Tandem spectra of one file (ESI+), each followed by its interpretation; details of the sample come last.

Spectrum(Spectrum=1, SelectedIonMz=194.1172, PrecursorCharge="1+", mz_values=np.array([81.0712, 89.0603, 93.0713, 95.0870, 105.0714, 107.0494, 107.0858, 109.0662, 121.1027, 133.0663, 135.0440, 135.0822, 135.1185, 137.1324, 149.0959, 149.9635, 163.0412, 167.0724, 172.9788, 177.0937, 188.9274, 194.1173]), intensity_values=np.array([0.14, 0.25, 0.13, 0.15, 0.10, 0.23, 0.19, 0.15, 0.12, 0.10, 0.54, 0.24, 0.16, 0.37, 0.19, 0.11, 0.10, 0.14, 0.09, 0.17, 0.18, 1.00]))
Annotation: Ion formula C11H16NO2+; adduct and structure open. Observed at 0.1 min.

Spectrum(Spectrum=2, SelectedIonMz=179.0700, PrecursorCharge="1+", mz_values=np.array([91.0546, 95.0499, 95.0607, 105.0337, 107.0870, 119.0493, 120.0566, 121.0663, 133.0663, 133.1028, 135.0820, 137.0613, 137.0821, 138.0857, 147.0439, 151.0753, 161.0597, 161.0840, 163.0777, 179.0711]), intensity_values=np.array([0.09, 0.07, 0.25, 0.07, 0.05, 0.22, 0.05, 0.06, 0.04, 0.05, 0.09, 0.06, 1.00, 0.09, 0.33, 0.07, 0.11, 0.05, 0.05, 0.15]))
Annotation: Ion formula C10H11O3+; adduct and structure open. A better scan would help confirm this. Much of the strong signal is not assigned to this ion. Observed at 0.3 min.

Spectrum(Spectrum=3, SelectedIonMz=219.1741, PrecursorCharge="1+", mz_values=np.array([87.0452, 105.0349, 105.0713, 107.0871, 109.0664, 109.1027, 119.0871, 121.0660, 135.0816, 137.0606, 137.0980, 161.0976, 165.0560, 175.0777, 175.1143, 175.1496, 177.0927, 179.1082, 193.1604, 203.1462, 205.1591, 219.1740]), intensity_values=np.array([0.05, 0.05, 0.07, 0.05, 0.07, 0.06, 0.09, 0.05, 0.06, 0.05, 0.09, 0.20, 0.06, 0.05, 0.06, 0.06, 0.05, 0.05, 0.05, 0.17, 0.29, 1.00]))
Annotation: Tentative composition C15H23O+. Observed at 0.4 min.

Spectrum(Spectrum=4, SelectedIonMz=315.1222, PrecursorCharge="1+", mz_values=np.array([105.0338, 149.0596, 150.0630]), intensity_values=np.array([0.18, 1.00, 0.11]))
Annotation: Likely Diethylene glycol dibenzoate, O=C(OCCOCCOC(=O)c1ccccc1)c1ccccc1 or a close isomer (C18H18O5, [M+H]+). (p = 0.89). Observed at 0.1 min.
Peak assignments: 105.0338 = C7H5O+; 149.0596 = C9H9O2+
Possible structures for C18H18O5 [M+H]+ (probability): Diethylene glycol dibenzoate, O=C(OCCOCCOC(=O)c1ccccc1)c1ccccc1 0.42; not listed 0.58

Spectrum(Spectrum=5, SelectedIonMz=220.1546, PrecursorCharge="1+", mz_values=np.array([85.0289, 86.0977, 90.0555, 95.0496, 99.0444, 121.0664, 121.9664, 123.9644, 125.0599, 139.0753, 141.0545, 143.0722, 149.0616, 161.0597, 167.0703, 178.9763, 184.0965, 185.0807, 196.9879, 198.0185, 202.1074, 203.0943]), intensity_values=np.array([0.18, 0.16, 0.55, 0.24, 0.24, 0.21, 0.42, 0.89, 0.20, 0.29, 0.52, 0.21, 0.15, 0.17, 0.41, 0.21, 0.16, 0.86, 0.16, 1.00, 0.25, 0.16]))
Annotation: Tentative composition C10H22NO4+. Another ion of the same compound would help confirm this. Much of the strong signal is not assigned to this ion. Observed at 0.6 min.

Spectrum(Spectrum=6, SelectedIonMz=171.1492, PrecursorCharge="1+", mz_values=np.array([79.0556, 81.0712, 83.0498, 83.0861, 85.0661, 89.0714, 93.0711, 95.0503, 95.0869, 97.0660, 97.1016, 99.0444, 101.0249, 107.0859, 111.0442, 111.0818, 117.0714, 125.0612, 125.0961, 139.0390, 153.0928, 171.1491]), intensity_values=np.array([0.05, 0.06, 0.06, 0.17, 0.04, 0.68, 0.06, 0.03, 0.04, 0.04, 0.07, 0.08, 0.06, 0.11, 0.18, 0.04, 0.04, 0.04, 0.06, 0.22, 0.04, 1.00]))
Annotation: Ion C9H19N2O+, likely [M+H]+ of C9H18N2O; structure open. (p = 0.88). Observed at 0.2 min.
Peak assignments: 83.0498 = C5H7O+ (C4H12N2 lost); 83.0861 = C6H11+ (C3H8N2O lost); 89.0714 = C3H9N2O+ (C6H10 lost); 97.1016 = C7H13+ (C2H6N2O lost); 107.0859 = C8H11+ (CH8N2O lost); 171.1491 = precursor
Possible structures for C9H18N2O [M+H]+ (probability): 3-Cyclohexyl-1,1-dimethylurea, CN(C)C(=O)NC1CCCCC1 0.24; 1-Cyclohexyl-3-ethylurea, CCNC(=O)NC1CCCCC1 0.05; not listed 0.71

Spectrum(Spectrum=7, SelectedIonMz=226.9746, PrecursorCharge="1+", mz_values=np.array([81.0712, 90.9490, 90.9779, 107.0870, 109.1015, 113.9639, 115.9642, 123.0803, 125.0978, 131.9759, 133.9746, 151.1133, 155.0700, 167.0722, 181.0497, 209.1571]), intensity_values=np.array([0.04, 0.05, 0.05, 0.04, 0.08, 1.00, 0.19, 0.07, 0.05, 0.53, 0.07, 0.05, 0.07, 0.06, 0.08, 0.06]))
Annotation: Reads as inorganic or metal-containing ion. A better scan would help confirm this. (p = 0.78). Observed at 0.1 min.

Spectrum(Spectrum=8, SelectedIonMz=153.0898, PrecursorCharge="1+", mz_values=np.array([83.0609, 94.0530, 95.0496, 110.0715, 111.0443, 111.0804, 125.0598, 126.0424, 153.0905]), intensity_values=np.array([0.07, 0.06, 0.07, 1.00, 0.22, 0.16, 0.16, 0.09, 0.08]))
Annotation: Ion C9H13O2+, likely [M+H]+ of C9H12O2; structure open. Observed at 0.2 min.

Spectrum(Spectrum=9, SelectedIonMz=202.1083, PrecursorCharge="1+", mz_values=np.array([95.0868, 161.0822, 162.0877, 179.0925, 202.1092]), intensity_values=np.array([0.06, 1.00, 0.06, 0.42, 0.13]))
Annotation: Ion formula C10H12N5+; adduct and structure open. A better scan would help confirm this. (p = 0.97). Observed at 0.2 min.
Peak assignments: 161.0822 = C8H9N4+ (C2H3N lost); 202.1092 = precursor

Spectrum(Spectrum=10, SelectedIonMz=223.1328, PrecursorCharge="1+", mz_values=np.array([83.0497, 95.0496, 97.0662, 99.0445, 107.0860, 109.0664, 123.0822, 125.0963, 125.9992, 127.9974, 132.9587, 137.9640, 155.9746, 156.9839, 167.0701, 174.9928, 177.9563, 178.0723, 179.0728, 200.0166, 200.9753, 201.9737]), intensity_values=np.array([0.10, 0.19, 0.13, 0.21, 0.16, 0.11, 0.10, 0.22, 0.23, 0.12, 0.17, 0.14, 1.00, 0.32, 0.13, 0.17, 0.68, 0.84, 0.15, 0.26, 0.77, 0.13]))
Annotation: Tentative composition C13H19O3+. The call may need more than this one scan. Much of the strong signal is not assigned to this ion. Observed at 0.5 min.

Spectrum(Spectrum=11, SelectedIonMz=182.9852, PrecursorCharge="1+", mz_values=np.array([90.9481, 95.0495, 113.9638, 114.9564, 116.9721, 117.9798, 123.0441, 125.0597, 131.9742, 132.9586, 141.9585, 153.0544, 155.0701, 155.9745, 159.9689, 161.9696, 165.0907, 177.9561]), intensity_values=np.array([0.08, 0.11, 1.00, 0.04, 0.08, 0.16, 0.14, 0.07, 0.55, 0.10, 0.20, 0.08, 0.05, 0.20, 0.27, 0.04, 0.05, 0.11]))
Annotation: Reads as iron adduct ion (FeC5H7N2O2+). A better scan would help confirm this. (p = 0.76). Observed at 0.1 min.

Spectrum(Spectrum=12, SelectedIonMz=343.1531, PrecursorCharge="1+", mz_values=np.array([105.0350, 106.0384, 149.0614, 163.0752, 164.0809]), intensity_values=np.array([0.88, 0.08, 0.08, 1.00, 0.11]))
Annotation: Ion C20H23O5+, likely [M+H]+ of C20H22O5; structure open. A better scan would help confirm this. (p = 0.78). Observed at 0.5 min.
Peak assignments: 163.0752 = C10H11O2+
Possible structures for C20H22O5 [M+H]+ (probability): Di(propylene glycol) dibenzoate, CC(COCC(C)OC(=O)c1ccccc1)OC(=O)c1ccccc1 0.31; 3-(3-benzoyloxypropoxy)propyl benzoate, O=C(OCCCOCCCOC(=O)c1ccccc1)c1ccccc1 0.11; 2-(2-benzoyloxypropoxy)propyl benzoate, CC(COC(=O)c1ccccc1)OCC(C)OC(=O)c1ccccc1 0.04; not listed 0.54

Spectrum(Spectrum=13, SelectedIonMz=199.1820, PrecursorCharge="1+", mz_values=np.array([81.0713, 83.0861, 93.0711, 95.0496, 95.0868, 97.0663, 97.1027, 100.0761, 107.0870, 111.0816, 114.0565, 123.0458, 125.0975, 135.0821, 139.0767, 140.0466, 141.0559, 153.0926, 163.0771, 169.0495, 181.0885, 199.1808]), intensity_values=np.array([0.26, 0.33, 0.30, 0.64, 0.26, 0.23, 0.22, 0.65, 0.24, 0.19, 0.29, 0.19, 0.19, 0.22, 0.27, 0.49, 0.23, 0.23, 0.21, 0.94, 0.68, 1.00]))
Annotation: Reads as inorganic or metal-containing ion. A better scan would help confirm this. (p = 0.55). Observed at 0.5 min.

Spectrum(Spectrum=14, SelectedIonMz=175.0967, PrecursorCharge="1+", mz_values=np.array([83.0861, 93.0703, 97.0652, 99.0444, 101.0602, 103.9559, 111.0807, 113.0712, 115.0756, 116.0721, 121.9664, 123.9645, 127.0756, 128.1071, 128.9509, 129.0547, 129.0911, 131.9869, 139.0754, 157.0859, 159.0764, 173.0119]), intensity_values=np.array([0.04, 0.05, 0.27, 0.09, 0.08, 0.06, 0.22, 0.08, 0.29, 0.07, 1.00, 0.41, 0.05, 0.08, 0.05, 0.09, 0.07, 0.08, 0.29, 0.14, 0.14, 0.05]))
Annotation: Ion C8H15O4+, likely [M+H]+ of C8H14O4; structure open. Much of the strong signal is not assigned to this ion. Observed at 0.5 min.

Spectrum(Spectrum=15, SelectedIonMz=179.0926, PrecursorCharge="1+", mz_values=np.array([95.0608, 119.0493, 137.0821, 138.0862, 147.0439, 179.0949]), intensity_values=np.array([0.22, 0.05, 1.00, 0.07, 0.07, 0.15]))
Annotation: Tentative composition C8H11N4O+. (p = 0.80). Observed at 0.2 min.
Peak assignments: 95.0608 = C5H7N2+ (C3H4N2O lost); 137.0821 = C6H9N4+ (C2H2O lost); 179.0949 = precursor

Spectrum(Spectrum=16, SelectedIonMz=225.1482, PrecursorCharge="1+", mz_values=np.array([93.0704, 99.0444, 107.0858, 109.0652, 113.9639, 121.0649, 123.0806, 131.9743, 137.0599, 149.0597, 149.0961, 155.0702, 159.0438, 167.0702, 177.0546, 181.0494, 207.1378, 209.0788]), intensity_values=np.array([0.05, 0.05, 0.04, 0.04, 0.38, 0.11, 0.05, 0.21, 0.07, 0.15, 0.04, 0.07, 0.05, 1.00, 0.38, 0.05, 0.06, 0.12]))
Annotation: Ion C13H21O3+, likely [M+H]+ of C13H20O3; structure open. Observed at 0.5 min.

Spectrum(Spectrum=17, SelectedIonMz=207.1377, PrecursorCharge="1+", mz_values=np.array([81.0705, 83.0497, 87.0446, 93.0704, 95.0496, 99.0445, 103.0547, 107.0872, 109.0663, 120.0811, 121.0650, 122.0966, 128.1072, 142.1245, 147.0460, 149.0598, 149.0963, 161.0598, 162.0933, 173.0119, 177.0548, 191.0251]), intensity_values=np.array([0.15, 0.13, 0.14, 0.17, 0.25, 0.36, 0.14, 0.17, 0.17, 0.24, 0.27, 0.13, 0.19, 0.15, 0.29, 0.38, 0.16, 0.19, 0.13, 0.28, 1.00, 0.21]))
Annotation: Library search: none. No formula scored well. Small ions: 121.0650 C8H9O+, 103.0547 C8H7+, 99.0445 C5H7O2+, 95.0496 C6H7O+, 93.0704 C7H9+, 87.0446 C4H7O2+, 83.0497 C5H7O+, 81.0705 C6H9+. Observed at 0.5 min.

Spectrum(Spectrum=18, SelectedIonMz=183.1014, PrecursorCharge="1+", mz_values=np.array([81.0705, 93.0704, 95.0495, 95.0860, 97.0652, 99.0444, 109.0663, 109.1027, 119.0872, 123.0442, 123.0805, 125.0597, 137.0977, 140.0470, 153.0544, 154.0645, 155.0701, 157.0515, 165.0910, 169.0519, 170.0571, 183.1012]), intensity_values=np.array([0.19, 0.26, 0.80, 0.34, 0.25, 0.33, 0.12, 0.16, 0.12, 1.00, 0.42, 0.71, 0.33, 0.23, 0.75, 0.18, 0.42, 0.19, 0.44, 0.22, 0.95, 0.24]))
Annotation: Ion C10H15O3+, likely [M+H]+ of C10H14O3; structure open. (p = 0.85). Observed at 0.3 min.
Peak assignments: 81.0705 = C6H9+; 93.0704 = C7H9+ (C3H6O3 lost); 95.0495 = C6H7O+ (C4H8O2 lost); 95.0860 = C7H11+ (C3H4O3 lost); 97.0652 = C6H9O+ (C4H6O2 lost); 99.0444 = C5H7O2+ (C5H8O lost); 123.0442 = C7H7O2+ (C3H8O lost); 125.0597 = C7H9O2+ (C3H6O lost); 140.0470 = C7H8O3+•; 153.0544 = C8H9O3+ (C2H6 lost); 155.0701 = C8H11O3+ (C2H4 lost); 165.0910 = C10H13O2+ (H2O lost); 183.1012 = precursor

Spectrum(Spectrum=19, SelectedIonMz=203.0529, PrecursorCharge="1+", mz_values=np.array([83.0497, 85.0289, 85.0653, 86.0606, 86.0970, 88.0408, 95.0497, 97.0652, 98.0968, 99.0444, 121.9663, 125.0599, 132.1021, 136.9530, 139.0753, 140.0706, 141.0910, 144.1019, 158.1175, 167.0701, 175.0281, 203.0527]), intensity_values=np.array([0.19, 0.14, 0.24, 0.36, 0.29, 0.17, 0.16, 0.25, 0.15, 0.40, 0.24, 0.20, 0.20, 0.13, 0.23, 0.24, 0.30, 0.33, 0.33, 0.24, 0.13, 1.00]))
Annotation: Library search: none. No formula scored well. Observed at 0.5 min.

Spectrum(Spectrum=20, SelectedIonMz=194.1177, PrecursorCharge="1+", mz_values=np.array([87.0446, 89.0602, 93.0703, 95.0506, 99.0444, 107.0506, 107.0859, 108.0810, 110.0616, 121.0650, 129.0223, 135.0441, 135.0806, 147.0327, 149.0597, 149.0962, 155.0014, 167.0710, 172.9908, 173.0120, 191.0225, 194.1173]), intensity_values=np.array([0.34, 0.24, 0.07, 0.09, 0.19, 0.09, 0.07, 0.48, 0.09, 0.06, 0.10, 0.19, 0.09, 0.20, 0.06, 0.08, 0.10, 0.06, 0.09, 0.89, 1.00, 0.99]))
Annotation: Ion formula C11H16NO2+; adduct and structure open. A better scan would help confirm this. Observed at 0.5 min.

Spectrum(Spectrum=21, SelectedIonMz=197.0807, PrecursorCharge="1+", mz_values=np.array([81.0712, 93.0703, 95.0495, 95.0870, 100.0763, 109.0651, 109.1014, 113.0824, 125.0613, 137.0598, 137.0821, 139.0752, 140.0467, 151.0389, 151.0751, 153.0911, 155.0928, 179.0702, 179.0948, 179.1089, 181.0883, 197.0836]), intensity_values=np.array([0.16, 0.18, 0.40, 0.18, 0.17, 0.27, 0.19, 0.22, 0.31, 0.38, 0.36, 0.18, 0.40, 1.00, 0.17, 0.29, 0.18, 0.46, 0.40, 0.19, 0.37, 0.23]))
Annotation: [M+H]+ of C10H12O4; best candidate, uncertain: Cantharidin, CC12C(=O)OC(=O)C1(C)C1CCC2O1. (p = 0.57). Observed at 0.2 min.
Peak assignments: 93.0703 = C7H9+; 95.0495 = C6H7O+; 109.0651 = C7H9O+ (C3H4O3 lost); 109.1014 = C8H13+ (C2O4 lost); 137.0598 = C8H9O2+ (C2H4O2 lost); 139.0752 = C8H11O2+ (C2H2O2 lost); 140.0467 = C7H8O3+•; 151.0389 = C8H7O3+ (C2H6O lost); 151.0751 = C9H11O2+ (CH2O2 lost); 179.0702 = C10H11O3+ (H2O lost)
Possible structures for C10H12O4 [M+H]+ (probability): Cantharidin, CC12C(=O)OC(=O)C1(C)C1CCC2O1 0.57; Simple Pyrone 3, COc1cc(=O)oc(C2(C)CO2)c1C 0.04; not listed 0.39

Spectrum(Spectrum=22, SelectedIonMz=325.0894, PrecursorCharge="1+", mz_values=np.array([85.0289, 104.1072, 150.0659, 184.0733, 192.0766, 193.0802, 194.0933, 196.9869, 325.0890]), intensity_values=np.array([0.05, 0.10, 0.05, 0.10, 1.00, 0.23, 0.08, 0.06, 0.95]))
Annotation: Tentative composition C13H18NaO8+. (p = 0.85). Observed at 0.6 min.
Peak assignments: 85.0289 = C4H5O2+; 184.0733 = C9H12O4+•; 325.0890 = precursor

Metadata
Source given for the study: drinking fountain
Mass spectrometer: Q Exactive
Preparation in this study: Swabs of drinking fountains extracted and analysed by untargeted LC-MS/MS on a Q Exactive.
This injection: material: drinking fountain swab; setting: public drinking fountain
Dataset: Wide MS Course Human Habitat Group 5
